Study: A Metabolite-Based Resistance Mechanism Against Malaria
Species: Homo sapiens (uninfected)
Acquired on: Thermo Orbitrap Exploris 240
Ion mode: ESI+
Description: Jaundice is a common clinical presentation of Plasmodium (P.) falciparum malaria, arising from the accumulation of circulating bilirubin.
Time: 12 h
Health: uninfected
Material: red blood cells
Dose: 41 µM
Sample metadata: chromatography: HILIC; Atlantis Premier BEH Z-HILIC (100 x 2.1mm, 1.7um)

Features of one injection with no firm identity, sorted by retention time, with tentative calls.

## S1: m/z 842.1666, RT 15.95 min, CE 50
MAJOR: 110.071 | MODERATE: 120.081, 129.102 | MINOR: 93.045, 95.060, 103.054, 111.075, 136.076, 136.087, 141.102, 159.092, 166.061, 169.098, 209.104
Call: Small ions: 141.102 C7H13N2O+, 136.076 C8H10NO+, 129.102 C6H13N2O+, 120.081 C8H10N+, 110.071 C5H8N3+, 103.054 C8H7+, 95.060 C5H7N2+, 93.045 C5H5N2+. Formula: undetermined. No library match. The spectrum may be mixed.

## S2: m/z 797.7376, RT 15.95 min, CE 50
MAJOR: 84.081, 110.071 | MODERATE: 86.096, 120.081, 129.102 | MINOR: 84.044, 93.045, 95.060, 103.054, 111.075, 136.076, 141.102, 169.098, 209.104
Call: Small ions: 141.102 C7H13N2O+, 136.076 C8H10NO+, 129.102 C6H13N2O+, 120.081 C8H10N+, 110.071 C5H8N3+, 103.054 C8H7+, 95.060 C5H7N2+, 93.045 C5H5N2+, 86.096 C5H12N+, 84.081 C5H10N+, 84.044 C4H6NO+. Formula: undetermined. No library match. The spectrum may be mixed.

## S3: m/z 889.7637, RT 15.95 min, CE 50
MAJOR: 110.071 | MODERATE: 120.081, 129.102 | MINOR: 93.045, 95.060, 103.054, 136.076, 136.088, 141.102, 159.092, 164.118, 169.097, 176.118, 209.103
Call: Small ions: 169.097 C8H13N2O2+, 141.102 C7H13N2O+, 136.076 C8H10NO+, 129.102 C6H13N2O+, 120.081 C8H10N+, 110.071 C5H8N3+, 95.060 C5H7N2+, 93.045 C5H5N2+. Formula: undetermined. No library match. The spectrum may be mixed.

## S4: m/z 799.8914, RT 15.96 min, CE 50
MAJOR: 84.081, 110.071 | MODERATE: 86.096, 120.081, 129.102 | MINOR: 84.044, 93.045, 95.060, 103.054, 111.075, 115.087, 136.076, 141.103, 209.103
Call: Small ions: 141.103 C7H13N2O+, 129.102 C6H13N2O+, 120.081 C8H10N+, 110.071 C5H8N3+, 103.054 C8H7+, 95.060 C5H7N2+, 93.045 C5H5N2+, 86.096 C5H12N+, 84.081 C5H10N+, 84.044 C4H6NO+. Formula: undetermined. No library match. The spectrum may be mixed.

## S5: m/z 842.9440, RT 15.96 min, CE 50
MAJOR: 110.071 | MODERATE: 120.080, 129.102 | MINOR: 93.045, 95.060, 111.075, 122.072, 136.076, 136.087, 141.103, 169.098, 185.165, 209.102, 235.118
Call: Small ions: 136.076 C8H10NO+, 129.102 C6H13N2O+, 120.080 C8H10N+, 110.071 C5H8N3+, 93.045 C5H5N2+. Formula: undetermined. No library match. The spectrum may be mixed.

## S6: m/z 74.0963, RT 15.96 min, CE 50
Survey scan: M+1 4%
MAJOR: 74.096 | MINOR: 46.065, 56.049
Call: The ion is C4H12N+. Likely class: Organonitrogen compounds. Estimated probability 1.00.
Peaks: 46.065: C2H8N+ (C2H4 lost); 74.096: C4H12N+ precursor

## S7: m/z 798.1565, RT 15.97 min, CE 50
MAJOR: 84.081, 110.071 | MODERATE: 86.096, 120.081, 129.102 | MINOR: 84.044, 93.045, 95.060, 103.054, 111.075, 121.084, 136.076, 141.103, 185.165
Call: Small ions: 136.076 C8H10NO+, 129.102 C6H13N2O+, 120.081 C8H10N+, 110.071 C5H8N3+, 103.054 C8H7+, 95.060 C5H7N2+, 93.045 C5H5N2+, 86.096 C5H12N+, 84.081 C5H10N+, 84.044 C4H6NO+. Formula: undetermined. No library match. The spectrum may be mixed.

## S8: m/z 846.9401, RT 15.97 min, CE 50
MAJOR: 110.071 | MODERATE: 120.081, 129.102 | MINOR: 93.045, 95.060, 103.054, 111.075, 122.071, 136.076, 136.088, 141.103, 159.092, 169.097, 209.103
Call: Small ions: 141.103 C7H13N2O+, 136.076 C8H10NO+, 129.102 C6H13N2O+, 120.081 C8H10N+, 110.071 C5H8N3+, 95.060 C5H7N2+, 93.045 C5H5N2+. Formula: undetermined. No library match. The spectrum may be mixed.

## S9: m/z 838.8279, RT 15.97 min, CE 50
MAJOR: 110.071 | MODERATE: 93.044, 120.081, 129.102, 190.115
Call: Small ions: 129.102 C6H13N2O+, 120.081 C8H10N+, 110.071 C5H8N3+, 93.044 C5H5N2+. Formula: undetermined. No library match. The spectrum may be mixed.

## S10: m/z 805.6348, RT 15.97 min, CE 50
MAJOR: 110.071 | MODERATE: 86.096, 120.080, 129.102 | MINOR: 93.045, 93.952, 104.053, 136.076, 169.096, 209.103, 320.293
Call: Small ions: 136.076 C8H10NO+, 129.102 C6H13N2O+, 120.080 C8H10N+, 110.071 C5H8N3+, 93.045 C5H5N2+, 86.096 C5H12N+. Formula: undetermined. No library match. The spectrum may be mixed.

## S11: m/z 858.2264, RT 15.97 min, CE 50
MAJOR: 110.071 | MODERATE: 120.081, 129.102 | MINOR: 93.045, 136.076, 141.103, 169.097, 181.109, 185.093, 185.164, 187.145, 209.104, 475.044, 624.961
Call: Small ions: 169.097 C8H13N2O2+, 136.076 C8H10NO+, 129.102 C6H13N2O+, 120.081 C8H10N+, 110.071 C5H8N3+, 93.045 C5H5N2+. Formula: undetermined. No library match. The spectrum may be mixed.

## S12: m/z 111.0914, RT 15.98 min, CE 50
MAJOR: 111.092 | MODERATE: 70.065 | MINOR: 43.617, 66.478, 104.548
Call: The ion is C6H11N2+. A better scan would help confirm this. Estimated probability 0.97.
Peaks: 70.065: C4H8N+ (C2H3N lost); 111.092: C6H11N2+ precursor

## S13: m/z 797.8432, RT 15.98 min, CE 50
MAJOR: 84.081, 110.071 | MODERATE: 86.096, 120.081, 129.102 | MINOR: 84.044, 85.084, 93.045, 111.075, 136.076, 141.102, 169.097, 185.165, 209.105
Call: Small ions: 169.097 C8H13N2O2+, 141.102 C7H13N2O+, 136.076 C8H10NO+, 129.102 C6H13N2O+, 120.081 C8H10N+, 110.071 C5H8N3+, 93.045 C5H5N2+, 86.096 C5H12N+, 84.081 C5H10N+, 84.044 C4H6NO+. Formula: undetermined. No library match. The spectrum may be mixed.

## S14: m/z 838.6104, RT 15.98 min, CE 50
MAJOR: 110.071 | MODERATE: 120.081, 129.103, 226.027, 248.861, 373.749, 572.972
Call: Small ions: 120.081 C8H10N+, 110.071 C5H8N3+. Formula: undetermined. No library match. The spectrum may be mixed.

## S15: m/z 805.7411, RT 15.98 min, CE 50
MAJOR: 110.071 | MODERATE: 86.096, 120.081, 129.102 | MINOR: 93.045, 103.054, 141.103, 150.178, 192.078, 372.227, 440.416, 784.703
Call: Small ions: 129.102 C6H13N2O+, 120.081 C8H10N+, 110.071 C5H8N3+, 103.054 C8H7+, 93.045 C5H5N2+, 86.096 C5H12N+. Formula: undetermined. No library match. The spectrum may be mixed.

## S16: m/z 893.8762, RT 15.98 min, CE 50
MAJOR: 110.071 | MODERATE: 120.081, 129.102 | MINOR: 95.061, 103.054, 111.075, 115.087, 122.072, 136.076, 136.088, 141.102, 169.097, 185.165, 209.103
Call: Small ions: 169.097 C8H13N2O2+, 141.102 C7H13N2O+, 136.076 C8H10NO+, 129.102 C6H13N2O+, 120.081 C8H10N+, 110.071 C5H8N3+, 95.061 C5H7N2+. Formula: undetermined. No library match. The spectrum may be mixed.

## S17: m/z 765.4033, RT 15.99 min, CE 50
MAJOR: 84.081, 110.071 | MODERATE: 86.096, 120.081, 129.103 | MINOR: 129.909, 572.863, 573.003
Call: Small ions: 120.081 C8H10N+, 110.071 C5H8N3+, 86.096 C5H12N+, 84.081 C5H10N+. Formula: undetermined. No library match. The spectrum may be mixed.

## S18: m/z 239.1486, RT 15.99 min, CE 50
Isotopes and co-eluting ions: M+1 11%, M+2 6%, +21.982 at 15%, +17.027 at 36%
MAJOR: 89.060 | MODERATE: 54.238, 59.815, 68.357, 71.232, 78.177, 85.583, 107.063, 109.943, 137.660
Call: [M+H]+ of C10H22O6; best candidate, uncertain: pentaethylene glycol, OCCOCCOCCOCCOCCO. Much of the strong signal is not assigned to this ion.

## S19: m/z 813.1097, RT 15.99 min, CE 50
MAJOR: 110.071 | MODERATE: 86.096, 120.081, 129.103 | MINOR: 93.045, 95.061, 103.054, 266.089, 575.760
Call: Small ions: 129.103 C6H13N2O+, 120.081 C8H10N+, 110.071 C5H8N3+, 103.054 C8H7+, 95.061 C5H7N2+, 93.045 C5H5N2+, 86.096 C5H12N+. Formula: undetermined. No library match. The spectrum may be mixed.

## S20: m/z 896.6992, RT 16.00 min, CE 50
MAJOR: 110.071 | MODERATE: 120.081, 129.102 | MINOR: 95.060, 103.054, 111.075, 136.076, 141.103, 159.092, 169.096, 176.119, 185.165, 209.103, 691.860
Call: Small ions: 136.076 C8H10NO+, 129.102 C6H13N2O+, 120.081 C8H10N+, 110.071 C5H8N3+. Formula: undetermined. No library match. The spectrum may be mixed.

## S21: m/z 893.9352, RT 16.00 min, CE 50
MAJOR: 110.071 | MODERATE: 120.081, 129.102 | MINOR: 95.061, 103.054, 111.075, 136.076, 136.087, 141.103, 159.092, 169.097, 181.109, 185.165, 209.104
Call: Small ions: 141.103 C7H13N2O+, 136.076 C8H10NO+, 129.102 C6H13N2O+, 120.081 C8H10N+, 110.071 C5H8N3+. Formula: undetermined. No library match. The spectrum may be mixed.

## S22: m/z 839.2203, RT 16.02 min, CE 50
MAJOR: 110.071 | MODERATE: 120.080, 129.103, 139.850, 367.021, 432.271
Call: Small ions: 129.103 C6H13N2O+, 110.071 C5H8N3+. Formula: undetermined. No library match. The spectrum may be mixed.

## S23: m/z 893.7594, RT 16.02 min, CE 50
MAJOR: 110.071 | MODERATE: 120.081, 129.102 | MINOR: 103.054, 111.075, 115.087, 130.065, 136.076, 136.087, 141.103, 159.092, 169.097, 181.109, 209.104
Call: Small ions: 169.097 C8H13N2O2+, 141.103 C7H13N2O+, 136.076 C8H10NO+, 129.102 C6H13N2O+, 120.081 C8H10N+, 110.071 C5H8N3+. Formula: undetermined. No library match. The spectrum may be mixed.

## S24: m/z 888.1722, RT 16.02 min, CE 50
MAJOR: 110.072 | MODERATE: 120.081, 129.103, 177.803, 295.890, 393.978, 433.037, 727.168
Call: Small ions: 129.103 C6H13N2O+, 110.072 C5H8N3+. Formula: undetermined. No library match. The spectrum may be mixed.

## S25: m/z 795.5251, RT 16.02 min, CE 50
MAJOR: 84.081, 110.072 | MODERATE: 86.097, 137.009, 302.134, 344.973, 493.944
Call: Small ions: 110.072 C5H8N3+, 86.097 C5H12N+, 84.081 C5H10N+. Formula: undetermined. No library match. The spectrum may be mixed.

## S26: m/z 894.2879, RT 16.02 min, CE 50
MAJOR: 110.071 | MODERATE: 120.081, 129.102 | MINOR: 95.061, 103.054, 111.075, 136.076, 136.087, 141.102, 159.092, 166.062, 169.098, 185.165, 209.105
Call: Small ions: 141.102 C7H13N2O+, 136.076 C8H10NO+, 129.102 C6H13N2O+, 120.081 C8H10N+, 110.071 C5H8N3+. Formula: undetermined. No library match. The spectrum may be mixed.

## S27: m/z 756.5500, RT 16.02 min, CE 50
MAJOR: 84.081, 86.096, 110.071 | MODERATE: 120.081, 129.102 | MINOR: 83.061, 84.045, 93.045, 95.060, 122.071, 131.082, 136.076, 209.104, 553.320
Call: Small ions: 131.082 C5H11N2O2+, 129.102 C6H13N2O+, 122.071 C6H8N3+, 120.081 C8H10N+, 110.071 C5H8N3+, 95.060 C5H7N2+, 93.045 C5H5N2+, 86.096 C5H12N+, 84.081 C5H10N+, 84.045 C4H6NO+, 83.061 C4H7N2+. Formula: undetermined. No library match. The spectrum may be mixed.

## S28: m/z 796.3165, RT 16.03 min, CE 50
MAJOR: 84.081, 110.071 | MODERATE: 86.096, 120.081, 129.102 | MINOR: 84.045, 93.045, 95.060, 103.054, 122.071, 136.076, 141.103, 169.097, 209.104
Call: Small ions: 169.097 C8H13N2O2+, 129.102 C6H13N2O+, 122.071 C6H8N3+, 120.081 C8H10N+, 110.071 C5H8N3+, 103.054 C8H7+, 95.060 C5H7N2+, 93.045 C5H5N2+, 86.096 C5H12N+, 84.081 C5H10N+, 84.045 C4H6NO+. Formula: undetermined. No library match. The spectrum may be mixed.

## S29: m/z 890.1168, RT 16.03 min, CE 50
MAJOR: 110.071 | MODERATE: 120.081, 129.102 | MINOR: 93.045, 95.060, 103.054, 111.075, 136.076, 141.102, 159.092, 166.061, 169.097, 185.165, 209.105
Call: Small ions: 169.097 C8H13N2O2+, 141.102 C7H13N2O+, 136.076 C8H10NO+, 129.102 C6H13N2O+, 120.081 C8H10N+, 110.071 C5H8N3+, 95.060 C5H7N2+, 93.045 C5H5N2+. Formula: undetermined. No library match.
